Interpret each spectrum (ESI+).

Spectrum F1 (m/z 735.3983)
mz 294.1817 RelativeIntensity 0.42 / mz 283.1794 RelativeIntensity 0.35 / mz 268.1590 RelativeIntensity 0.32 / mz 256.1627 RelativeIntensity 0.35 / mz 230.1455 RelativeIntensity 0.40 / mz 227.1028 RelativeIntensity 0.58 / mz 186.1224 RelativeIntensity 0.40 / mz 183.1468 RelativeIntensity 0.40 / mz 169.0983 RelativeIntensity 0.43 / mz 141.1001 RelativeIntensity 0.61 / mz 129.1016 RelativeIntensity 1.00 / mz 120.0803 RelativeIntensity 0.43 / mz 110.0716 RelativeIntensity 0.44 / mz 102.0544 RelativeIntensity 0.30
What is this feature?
By mass alone: 102.0544 C4H8NO2+. No confident formula. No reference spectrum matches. RT = 4.6 min

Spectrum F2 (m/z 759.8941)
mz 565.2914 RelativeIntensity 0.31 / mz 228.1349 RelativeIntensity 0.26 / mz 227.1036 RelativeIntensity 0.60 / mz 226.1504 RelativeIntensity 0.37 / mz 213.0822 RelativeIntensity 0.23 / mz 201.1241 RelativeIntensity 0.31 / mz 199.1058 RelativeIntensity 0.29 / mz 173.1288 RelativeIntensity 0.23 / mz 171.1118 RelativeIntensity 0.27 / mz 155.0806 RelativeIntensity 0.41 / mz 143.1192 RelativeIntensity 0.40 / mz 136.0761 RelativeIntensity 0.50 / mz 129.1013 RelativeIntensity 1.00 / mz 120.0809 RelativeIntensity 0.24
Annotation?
By mass alone: 136.0761 C8H10NO+. No confident formula. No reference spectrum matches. RT = 4.7 min

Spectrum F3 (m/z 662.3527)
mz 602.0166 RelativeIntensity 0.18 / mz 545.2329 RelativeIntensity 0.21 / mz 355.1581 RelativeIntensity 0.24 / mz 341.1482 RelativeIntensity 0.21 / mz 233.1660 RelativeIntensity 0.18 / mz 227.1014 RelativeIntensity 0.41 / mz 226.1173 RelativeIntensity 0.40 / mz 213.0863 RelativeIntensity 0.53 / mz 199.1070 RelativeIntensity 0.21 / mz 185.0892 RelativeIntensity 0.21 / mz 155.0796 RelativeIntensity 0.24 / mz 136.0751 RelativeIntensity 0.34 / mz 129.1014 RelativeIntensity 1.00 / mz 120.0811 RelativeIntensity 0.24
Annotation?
No confident formula. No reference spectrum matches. RT = 4.6 min

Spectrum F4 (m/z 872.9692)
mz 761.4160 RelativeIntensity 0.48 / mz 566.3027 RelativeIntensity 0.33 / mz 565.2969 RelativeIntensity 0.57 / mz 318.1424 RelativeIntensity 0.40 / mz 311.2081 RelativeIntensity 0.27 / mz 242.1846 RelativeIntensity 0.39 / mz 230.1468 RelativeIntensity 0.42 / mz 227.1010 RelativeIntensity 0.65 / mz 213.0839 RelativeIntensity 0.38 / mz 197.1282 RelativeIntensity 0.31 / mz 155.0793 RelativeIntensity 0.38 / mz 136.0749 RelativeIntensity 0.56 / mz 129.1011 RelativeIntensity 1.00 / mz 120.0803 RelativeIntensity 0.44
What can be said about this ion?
No confident formula. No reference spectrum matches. RT = 4.7 min

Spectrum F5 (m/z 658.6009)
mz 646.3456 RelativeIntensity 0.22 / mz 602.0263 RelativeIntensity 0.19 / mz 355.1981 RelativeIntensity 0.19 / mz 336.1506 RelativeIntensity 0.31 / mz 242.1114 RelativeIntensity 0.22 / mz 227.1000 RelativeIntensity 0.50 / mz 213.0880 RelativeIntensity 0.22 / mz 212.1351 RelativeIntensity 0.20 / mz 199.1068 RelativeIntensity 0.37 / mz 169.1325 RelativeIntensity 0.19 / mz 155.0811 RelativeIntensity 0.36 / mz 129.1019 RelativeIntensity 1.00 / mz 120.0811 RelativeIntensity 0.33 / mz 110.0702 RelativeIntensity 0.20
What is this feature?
No confident formula. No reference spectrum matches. RT = 4.8 min

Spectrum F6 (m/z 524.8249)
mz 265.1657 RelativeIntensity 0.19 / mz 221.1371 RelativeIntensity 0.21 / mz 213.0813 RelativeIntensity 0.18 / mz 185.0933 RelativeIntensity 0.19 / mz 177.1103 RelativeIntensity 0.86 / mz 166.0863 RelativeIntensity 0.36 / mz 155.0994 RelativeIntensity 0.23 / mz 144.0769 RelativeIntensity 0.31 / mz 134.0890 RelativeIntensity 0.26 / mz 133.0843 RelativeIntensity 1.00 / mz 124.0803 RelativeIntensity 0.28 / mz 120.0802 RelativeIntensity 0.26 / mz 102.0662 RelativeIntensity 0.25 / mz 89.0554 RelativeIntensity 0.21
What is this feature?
No confident formula. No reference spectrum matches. RT = 4.8 min

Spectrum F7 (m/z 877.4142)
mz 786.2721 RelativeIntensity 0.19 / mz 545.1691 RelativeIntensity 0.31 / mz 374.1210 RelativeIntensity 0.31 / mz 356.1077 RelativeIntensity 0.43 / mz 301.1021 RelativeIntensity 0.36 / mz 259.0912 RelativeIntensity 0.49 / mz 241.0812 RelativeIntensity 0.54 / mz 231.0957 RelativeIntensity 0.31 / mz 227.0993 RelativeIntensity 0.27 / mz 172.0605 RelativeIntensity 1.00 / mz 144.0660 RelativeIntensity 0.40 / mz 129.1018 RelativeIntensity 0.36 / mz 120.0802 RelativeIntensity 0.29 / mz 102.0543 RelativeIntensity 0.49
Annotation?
By mass alone: 102.0543 C4H8NO2+. No confident formula. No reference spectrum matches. RT = 4.7 min

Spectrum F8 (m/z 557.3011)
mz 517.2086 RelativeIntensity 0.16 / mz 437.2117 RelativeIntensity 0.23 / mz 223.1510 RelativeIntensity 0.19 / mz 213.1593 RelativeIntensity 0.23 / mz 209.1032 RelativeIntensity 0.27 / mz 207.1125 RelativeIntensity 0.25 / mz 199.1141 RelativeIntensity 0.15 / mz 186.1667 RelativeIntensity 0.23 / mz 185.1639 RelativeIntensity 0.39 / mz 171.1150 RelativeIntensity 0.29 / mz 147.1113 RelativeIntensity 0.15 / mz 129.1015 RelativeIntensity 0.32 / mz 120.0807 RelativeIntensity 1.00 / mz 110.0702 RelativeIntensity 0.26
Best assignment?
By mass alone: 147.1113 C6H15N2O2+. No confident formula. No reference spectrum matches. RT = 4.8 min

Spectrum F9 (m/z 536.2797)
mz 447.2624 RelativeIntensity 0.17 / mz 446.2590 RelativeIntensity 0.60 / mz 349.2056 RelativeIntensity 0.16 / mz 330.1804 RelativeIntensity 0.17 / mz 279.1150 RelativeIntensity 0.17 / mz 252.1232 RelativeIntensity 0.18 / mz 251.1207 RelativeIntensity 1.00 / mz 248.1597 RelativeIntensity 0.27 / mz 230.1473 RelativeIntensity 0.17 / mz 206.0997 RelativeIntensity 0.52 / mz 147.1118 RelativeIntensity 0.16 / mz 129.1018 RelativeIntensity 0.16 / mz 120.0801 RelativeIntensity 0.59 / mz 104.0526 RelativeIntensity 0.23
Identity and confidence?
No confident formula. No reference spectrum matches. RT = 4.7 min

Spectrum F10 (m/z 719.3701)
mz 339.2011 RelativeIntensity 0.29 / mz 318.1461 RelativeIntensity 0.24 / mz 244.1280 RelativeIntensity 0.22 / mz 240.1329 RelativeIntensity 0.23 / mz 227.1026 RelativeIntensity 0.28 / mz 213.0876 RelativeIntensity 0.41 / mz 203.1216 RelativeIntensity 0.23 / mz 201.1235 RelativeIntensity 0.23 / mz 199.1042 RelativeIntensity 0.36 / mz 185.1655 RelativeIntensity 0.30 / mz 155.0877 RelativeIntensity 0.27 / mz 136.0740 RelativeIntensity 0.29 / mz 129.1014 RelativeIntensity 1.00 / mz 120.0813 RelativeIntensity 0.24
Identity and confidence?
No confident formula. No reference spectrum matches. RT = 4.6 min

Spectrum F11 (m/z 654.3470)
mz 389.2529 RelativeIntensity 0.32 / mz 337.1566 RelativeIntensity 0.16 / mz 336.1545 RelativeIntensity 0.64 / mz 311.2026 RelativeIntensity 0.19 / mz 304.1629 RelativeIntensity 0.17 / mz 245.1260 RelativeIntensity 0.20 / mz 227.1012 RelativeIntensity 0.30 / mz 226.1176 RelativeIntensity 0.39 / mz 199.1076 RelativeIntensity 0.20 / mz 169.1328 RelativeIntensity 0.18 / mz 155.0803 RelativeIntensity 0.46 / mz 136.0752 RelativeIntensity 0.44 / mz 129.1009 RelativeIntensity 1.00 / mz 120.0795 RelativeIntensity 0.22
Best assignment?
Ion formula probably C34H48N5O8+. The call may need more than this one scan. Confidence 0.77. RT = 4.6 min.
Possible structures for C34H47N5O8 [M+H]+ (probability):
0.27 CC(C)CC(NC(=O)C1CCCN1C(=O)C(NC(=O)C(Cc1ccc(O)cc1)NC(=O)C(N)Cc1ccc(O)cc1)C(C)C)C(=O)O
0.07 CCC(C)C(NC(=O)C1CCCN1C(=O)C(NC(=O)C(Cc1ccc(O)cc1)NC(=O)C(N)Cc1ccc(O)cc1)C(C)C)C(=O)O (in silico)
0.66 something else
Fragment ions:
136.0752 C8H10NO+
155.0803 C7H11N2O2+
169.1328 C9H17N2O+
199.1076 C9H15N2O3+
226.1176 C10H16N3O3+
227.1012 C10H15N2O4+
304.1629 C16H22N3O3+
311.2026 C14H31O7+
336.1545 C16H22N3O5+

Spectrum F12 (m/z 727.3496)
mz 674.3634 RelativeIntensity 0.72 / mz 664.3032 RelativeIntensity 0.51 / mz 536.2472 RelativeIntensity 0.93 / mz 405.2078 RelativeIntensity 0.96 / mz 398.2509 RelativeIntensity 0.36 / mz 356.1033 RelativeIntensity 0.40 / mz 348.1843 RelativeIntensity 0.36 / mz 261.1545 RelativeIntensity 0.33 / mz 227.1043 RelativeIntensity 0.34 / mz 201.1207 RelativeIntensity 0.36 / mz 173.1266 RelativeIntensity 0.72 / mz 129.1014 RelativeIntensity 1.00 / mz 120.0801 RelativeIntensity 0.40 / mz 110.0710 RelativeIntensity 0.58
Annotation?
No confident formula. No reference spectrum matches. RT = 4.7 min

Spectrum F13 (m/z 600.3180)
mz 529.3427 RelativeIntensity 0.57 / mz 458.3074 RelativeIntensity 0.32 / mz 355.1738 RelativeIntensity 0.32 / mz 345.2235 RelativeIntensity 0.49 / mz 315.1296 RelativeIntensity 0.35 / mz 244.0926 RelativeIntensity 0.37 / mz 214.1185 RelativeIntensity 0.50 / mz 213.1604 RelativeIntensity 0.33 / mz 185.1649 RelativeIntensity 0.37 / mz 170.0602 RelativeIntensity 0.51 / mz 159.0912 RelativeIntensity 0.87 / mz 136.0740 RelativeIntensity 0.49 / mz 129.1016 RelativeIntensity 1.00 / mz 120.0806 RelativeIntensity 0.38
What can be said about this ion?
No confident formula. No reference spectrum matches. RT = 4.6 min

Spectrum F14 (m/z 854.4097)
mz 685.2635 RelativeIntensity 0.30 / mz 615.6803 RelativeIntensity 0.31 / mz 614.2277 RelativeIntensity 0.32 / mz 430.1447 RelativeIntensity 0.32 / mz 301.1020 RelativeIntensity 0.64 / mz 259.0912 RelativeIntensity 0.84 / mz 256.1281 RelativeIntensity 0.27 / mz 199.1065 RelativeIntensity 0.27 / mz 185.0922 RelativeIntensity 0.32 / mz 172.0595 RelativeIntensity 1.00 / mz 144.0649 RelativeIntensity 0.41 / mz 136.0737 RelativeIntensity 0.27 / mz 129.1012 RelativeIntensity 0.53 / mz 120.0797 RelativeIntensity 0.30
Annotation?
By mass alone: 144.0649 C6H10NO3+. No confident formula. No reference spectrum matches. RT = 4.8 min

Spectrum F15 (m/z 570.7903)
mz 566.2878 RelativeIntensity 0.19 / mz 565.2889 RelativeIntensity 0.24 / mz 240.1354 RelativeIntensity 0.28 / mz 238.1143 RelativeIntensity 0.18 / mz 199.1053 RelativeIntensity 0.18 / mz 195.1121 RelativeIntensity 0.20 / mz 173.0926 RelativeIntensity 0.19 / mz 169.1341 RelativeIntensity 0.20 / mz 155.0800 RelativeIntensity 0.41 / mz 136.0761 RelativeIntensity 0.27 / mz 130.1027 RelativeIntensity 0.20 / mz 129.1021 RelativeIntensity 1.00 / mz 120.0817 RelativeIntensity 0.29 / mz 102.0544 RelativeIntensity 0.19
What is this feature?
By mass alone: 169.1341 C9H17N2O+, 136.0761 C8H10NO+, 102.0544 C4H8NO2+. No confident formula. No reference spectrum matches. RT = 4.6 min

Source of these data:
Species: Homo sapiens
Acquired on: maXis
Preparation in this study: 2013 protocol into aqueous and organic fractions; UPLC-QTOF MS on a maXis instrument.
Method: aqueous extract, maXis
Material: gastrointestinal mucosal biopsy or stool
Data set: Human dataset
MassIVE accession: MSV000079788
